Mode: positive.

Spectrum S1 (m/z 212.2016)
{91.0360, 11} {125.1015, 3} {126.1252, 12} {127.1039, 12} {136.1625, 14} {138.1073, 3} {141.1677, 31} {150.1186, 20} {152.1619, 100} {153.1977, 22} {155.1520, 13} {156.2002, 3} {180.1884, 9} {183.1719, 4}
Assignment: Best ion formula, uncertain: C13H26NO+. Much of the strong signal is not assigned to this ion. It comes off at 33.1 min.

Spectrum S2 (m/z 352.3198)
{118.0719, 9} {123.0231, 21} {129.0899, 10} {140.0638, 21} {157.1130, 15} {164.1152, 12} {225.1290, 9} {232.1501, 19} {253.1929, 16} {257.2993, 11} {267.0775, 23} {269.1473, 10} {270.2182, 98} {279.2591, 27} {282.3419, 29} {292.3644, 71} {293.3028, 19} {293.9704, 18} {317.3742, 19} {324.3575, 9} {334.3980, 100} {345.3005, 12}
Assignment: Best ion formula, uncertain: C20H43NNaO2+. This ion alone may not settle the call. Much of the strong signal is not assigned to this ion. It comes off at 33.2 min.

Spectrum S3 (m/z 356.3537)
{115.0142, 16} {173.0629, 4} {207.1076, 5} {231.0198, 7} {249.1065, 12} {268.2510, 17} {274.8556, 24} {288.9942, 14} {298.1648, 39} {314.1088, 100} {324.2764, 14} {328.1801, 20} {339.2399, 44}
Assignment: Composition C22H46NO2+; not identified further. Much of the strong signal is not assigned to this ion. It comes off at 33.4 min.

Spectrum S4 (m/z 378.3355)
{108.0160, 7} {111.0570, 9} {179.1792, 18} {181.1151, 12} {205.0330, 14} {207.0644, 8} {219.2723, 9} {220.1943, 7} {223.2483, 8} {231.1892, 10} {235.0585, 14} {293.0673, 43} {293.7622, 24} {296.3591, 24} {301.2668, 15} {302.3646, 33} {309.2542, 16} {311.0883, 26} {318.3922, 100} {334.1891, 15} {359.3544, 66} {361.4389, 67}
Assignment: Best ion formula, uncertain: C22H45NNaO2+. This ion alone may not settle the call. Much of the strong signal is not assigned to this ion. It comes off at 33.5 min.

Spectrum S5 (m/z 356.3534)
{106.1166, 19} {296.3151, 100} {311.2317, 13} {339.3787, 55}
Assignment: Composition C22H46NO2+; not identified further. Much of the strong signal is not assigned to this ion. It comes off at 33.6 min.

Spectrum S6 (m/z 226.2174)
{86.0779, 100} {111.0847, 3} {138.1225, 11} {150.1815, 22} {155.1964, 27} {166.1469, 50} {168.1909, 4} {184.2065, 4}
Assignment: Best ion formula, uncertain: C14H28NO+. This scan alone may not settle the call. Much of the strong signal is not assigned to this ion. It comes off at 33.5 min.

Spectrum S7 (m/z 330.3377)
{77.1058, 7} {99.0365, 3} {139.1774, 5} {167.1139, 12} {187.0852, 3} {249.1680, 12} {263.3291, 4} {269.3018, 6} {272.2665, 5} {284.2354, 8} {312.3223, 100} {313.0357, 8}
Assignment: Best ion formula, uncertain: C20H44NO2+. It comes off at 33.6 min.

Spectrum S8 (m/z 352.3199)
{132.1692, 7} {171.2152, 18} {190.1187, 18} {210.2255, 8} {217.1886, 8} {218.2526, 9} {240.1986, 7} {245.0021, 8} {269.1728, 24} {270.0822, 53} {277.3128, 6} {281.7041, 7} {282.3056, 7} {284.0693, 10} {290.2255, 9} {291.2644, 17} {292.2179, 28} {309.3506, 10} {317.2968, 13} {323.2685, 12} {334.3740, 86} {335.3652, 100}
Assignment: Composition C20H43NNaO2+; not identified further. This ion alone may not settle the call. Much of the strong signal is not assigned to this ion. It comes off at 33.5 min.

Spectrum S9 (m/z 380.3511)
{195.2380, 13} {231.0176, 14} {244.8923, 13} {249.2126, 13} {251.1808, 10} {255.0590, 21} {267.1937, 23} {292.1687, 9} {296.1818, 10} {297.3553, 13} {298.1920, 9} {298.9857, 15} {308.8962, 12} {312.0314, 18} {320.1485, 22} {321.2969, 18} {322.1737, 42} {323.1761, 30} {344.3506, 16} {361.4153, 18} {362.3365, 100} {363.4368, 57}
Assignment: Best ion formula, uncertain: C22H47NNaO2+. This ion alone may not settle the call. It comes off at 33.5 min.

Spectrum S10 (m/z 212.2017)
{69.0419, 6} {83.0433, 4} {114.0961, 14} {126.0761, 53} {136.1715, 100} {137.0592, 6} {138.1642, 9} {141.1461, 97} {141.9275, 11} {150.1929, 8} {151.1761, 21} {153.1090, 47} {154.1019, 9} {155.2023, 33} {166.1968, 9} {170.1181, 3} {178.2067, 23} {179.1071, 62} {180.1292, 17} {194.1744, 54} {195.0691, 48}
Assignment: Best ion formula, uncertain: C13H26NO+. Much of the strong signal is not assigned to this ion. It comes off at 33.4 min.

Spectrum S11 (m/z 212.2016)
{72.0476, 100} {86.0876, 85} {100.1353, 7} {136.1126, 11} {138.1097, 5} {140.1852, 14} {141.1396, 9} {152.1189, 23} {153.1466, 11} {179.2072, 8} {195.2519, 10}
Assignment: Best ion formula, uncertain: C13H26NO+. Much of the strong signal is not assigned to this ion. It comes off at 33.6 min.

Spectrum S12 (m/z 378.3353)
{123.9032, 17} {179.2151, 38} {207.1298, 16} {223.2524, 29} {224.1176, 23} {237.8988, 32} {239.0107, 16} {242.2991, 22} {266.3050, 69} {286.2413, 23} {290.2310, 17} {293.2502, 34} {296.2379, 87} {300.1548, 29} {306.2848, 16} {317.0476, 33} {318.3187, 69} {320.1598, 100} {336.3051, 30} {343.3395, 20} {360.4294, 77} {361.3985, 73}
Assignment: Best ion formula, uncertain: C22H45NNaO2+. This ion alone may not settle the call. Much of the strong signal is not assigned to this ion. It comes off at 33.1 min.

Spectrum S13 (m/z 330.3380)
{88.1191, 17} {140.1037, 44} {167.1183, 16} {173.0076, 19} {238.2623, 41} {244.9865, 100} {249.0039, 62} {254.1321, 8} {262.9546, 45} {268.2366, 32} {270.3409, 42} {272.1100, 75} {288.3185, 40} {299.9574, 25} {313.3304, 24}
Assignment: Best ion formula, uncertain: C20H44NO2+. Much of the strong signal is not assigned to this ion. It comes off at 33.4 min.

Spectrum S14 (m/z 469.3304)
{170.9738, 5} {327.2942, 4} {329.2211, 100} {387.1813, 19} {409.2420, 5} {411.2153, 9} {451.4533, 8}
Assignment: Best ion formula, uncertain: C28H46NaO4+. This scan alone may not settle the call. Much of the strong signal is not assigned to this ion. It comes off at 33.2 min.

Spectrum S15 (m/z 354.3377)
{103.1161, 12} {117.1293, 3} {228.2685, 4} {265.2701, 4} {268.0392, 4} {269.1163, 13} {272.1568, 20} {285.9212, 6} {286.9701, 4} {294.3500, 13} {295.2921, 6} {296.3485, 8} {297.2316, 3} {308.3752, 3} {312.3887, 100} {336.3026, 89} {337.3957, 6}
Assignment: Best ion formula, uncertain: C22H44NO2+. Much of the strong signal is not assigned to this ion. It comes off at 33.4 min.

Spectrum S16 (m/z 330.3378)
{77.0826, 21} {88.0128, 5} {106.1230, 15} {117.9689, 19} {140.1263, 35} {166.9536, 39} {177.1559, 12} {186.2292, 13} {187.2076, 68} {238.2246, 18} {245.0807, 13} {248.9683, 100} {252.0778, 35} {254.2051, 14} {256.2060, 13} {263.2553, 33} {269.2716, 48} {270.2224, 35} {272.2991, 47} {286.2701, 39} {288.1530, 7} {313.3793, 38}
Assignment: Best ion formula, uncertain: C20H44NO2+. Much of the strong signal is not assigned to this ion. It comes off at 33.3 min.

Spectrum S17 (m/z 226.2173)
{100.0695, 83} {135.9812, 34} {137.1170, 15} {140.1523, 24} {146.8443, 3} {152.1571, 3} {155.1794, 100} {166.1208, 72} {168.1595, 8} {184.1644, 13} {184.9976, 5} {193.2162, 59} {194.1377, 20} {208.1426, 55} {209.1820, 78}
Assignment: Best ion formula, uncertain: C14H28NO+. Much of the strong signal is not assigned to this ion. It comes off at 33.2 min.

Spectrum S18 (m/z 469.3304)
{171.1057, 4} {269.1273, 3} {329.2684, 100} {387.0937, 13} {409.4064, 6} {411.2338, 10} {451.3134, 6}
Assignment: Best ion formula, uncertain: C28H46NaO4+. This scan alone may not settle the call. It comes off at 33.5 min.

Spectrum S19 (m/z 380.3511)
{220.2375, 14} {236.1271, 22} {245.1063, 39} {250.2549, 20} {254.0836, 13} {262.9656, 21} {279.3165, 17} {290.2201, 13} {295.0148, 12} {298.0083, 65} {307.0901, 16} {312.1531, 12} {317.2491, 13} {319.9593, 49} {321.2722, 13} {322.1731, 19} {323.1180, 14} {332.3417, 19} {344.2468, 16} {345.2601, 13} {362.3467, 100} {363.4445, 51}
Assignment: Best ion formula, uncertain: C22H47NNaO2+. This ion alone may not settle the call. Much of the strong signal is not assigned to this ion. It comes off at 33.2 min.

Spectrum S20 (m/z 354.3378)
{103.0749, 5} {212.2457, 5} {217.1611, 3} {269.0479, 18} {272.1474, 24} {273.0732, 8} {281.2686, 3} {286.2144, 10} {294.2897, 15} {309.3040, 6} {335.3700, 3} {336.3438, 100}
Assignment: Best ion formula, uncertain: C22H44NO2+. Much of the strong signal is not assigned to this ion. It comes off at 33.2 min.

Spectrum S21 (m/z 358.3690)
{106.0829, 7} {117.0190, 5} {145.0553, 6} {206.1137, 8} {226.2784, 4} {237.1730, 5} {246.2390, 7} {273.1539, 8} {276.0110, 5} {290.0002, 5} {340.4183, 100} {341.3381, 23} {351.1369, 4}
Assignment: Best ion formula, uncertain: C22H48NO2+. It comes off at 33.2 min.

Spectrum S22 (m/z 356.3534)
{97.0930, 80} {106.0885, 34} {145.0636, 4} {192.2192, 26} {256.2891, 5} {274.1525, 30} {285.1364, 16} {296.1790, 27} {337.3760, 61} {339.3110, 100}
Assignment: Best ion formula, uncertain: C22H46NO2+. It comes off at 33.1 min.

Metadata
Source: Homo sapiens
MS platform: LTQ Orbitrap Velos
Treatment: viral protein NSP10 plasmid
Strain: HEK293T
Material: cells
Time: 48 h
Study: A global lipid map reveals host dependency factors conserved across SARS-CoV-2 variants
